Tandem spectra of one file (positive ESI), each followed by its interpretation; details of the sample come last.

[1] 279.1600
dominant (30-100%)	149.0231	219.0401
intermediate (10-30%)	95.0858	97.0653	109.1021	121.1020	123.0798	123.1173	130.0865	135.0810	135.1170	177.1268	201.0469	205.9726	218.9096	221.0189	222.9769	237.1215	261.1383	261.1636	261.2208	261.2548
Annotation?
Tentative composition C16H23O4+. Eluted at 78.6 min.
Annotated peaks: 177.1268 C12H17O+ (C4H6O3 lost); 149.0231 C8H5O3+ (C8H18O lost); 135.1170 C10H15+ (C6H8O4 lost); 135.0810 C9H11O+ (C7H12O3 lost); 123.1173 C9H15+ (C7H8O4 lost); 123.0798 C8H11O+ (C8H12O3 lost); 121.1020 C9H13+ (C7H10O4 lost); 109.1021 C8H13+ (C8H10O4 lost); 97.0653 C6H9O+ (C10H14O3 lost); 95.0858 C7H11+ (C9H12O4 lost)

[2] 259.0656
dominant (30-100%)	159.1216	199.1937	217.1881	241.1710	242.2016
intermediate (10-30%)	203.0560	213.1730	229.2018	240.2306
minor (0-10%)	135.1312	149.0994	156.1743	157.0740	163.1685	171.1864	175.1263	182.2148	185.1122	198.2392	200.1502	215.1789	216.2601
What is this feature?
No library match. No confident formula. Eluted at 78.4 min.

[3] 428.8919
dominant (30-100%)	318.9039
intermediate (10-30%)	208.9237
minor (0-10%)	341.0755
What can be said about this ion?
Composition C9H16Cl6O4P+; not identified further. A better scan would help confirm this. Some main peaks are unassigned, so the spectrum may be mixed. Eluted at 78.1 min.

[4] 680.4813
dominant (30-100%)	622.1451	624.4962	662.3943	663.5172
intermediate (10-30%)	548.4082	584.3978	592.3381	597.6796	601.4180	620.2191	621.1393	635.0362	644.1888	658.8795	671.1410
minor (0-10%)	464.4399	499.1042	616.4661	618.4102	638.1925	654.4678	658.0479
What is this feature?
Tentative composition C42H67NO4P+. Another ion of the same compound would help confirm this. Eluted at 79.2 min.

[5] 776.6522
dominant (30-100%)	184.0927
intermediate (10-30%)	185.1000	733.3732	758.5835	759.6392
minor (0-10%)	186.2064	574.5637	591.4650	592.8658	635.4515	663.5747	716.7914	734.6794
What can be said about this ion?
Tentative composition C44H91NO7P+. A better scan would help confirm this. Eluted at 78.0 min.

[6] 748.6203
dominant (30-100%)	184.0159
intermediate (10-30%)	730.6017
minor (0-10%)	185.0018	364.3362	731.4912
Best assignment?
Tentative composition C42H87NO7P+. Eluted at 78.0 min.
Annotated peaks: 184.0159 C7H7NO3P+

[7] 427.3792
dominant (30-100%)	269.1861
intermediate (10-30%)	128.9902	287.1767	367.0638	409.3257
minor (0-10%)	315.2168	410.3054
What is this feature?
Composition C26H51O4+; not identified further. A better scan would help confirm this. Some main peaks are unassigned, so the spectrum may be mixed. Eluted at 79.1 min.

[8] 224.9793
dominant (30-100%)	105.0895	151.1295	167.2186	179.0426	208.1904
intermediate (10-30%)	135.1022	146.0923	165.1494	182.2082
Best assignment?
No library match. No confident formula. Eluted at 78.4 min.

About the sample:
Organism or sample type: Homo sapiens
Instrument: LTQ Orbitrap Velos
Study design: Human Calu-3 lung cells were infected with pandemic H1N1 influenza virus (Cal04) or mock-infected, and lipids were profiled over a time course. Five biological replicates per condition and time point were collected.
Sample: extract: MPLEx chloroform/methanol, organic phase (lipids); strain: Calu-3; treatment: mock infection; time: 12 h; material: cultured lung cells, lipid extract; method: lipidomics LC-MS/MS, positive mode, C18 column, LTQ Orbitrap Velos
Study: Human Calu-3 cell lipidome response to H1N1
